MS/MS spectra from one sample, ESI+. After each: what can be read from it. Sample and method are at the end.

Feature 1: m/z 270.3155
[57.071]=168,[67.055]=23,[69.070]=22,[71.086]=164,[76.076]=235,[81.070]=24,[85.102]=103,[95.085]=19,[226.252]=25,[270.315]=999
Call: Ion formula C18H40N+; adduct and structure open. Likely class: Organonitrogen compounds. Elutes at 4.7 min.

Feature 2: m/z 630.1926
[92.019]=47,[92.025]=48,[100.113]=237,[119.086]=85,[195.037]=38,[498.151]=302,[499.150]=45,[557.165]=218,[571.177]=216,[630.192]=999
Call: Mass differences fit C5H8O4 to 498.151. Small ions: 119.086 C9H11+, 100.113 C6H14N+, 92.025 C4H2N3+. Elutes at 4.6 min.

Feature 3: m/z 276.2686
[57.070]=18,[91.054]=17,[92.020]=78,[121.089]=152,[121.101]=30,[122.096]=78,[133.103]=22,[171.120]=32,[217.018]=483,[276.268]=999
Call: Best ion formula, uncertain: C19H34N+. Elutes at 4.6 min.

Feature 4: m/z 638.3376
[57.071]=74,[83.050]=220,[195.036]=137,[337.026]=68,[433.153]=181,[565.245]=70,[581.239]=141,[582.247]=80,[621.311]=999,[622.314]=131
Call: Small ions: 83.050 C5H7O+, 57.071 C4H9+. Elutes at 4.6 min.

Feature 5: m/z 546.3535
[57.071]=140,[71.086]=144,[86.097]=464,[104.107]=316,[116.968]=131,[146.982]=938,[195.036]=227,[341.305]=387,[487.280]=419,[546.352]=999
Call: C26H54NNaO7P+; most likely C26H54NO7P as [M+Na]+. No structure assigned. Likely class: Glycerophospholipids. Elutes at 4.6 min.

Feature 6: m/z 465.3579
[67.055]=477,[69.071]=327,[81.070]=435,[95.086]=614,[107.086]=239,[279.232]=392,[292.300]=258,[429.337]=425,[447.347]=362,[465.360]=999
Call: Best ion formula, uncertain: C28H49O5+. Elutes at 4.7 min.

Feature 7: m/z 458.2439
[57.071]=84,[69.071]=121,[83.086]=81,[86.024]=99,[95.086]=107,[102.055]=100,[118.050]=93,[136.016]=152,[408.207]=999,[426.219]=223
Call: Mass differences fit CH4O to 426.219. Small ions: 118.050 C4H8NO3+, 102.055 C4H8NO2+, 95.086 C7H11+, 86.024 C3H4NO2+, 83.086 C6H11+. Elutes at 4.6 min.

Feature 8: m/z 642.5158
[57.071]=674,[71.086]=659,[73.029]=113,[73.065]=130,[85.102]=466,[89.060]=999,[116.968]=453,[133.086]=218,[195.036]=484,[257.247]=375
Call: C33H72NO10+; most likely C33H68O10 as [M+NH4]+. No structure assigned. Elutes at 4.6 min.
Ranked candidates for C33H68O10 [M+NH4]+: CCCCCCCCCCCCOCCOCCOCCOCCOCCOCCOCCOCCOCCOC(C)C 0.11; CCCCCCCCCCCCCCCOCCOCCOCCOCCOCCOCCOCCOCCOCCO 0.08; CCCCCCCCCCCCOCC(C)OCC(C)OCC(C)OCCOCCOCCOCCOCCOCCO 0.06; CCCCCCCCCCCCOCCOCCOCCOCCOCCOCCOCCCCCOCCOCCO (in silico) 0.04; other 0.71

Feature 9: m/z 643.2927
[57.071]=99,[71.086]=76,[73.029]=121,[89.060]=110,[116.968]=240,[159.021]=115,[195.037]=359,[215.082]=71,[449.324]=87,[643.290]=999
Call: Small ions: 89.060 C4H9O2+, 73.029 C3H5O2+, 71.086 C5H11+. Elutes at 4.6 min.

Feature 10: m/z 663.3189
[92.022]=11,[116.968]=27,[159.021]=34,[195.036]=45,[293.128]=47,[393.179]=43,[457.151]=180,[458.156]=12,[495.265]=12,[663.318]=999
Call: Best ion formula, uncertain: C33H54NaO8P2+. Elutes at 4.7 min.

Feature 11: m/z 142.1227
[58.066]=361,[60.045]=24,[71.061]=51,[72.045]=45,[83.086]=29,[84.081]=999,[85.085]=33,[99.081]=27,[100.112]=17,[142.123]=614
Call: C8H16NO+; most likely C8H15NO as [M+H]+. No structure assigned. Elutes at 4.7 min.

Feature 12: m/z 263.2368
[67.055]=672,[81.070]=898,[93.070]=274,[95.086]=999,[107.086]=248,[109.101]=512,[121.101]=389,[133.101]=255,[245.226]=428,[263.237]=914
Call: Ion formula C18H31O+; adduct and structure open. Elutes at 4.7 min.

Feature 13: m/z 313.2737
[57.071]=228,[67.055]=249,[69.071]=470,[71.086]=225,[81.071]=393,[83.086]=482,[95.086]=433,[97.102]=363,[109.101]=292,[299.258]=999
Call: C19H37O3+; most likely C19H36O3 as [M+H]+. No structure assigned. Likely class: Fatty Acyls. Elutes at 4.7 min.

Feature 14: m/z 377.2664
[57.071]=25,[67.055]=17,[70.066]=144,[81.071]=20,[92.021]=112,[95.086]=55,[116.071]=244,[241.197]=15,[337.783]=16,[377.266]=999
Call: Best ion formula, uncertain: C18H37N2O6+. Elutes at 4.6 min.

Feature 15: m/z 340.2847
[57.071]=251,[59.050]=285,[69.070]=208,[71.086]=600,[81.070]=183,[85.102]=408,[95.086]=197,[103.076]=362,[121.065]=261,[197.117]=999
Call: C20H38NO3+; most likely C20H34O3 as [M+NH4]+. No structure assigned. Elutes at 4.6 min.

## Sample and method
Sample origin: Homo sapiens
MS platform: Q-Exactive MS
Study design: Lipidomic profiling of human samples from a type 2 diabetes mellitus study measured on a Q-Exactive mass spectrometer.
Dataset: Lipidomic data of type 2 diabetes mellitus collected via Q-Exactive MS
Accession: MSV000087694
